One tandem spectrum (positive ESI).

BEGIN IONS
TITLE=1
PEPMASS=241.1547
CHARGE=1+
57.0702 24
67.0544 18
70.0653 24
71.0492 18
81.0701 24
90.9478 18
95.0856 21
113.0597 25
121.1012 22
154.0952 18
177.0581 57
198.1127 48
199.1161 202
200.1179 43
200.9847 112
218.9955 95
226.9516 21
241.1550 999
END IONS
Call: Ion formula probably C12H21N2O3+. Eluted at 0.4 min.

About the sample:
Organism or sample type: Alternaria
Acquired on: Q Exactive
Study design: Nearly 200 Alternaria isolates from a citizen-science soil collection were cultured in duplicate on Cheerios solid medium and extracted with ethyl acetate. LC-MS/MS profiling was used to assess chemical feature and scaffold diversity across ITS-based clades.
This injection: method: C18 reverse phase, positive ESI, Q Exactive; time: 3 weeks; extract: ethyl acetate; material: fungal culture extract
Dataset: Chemical and Genetic Fungal Diversity
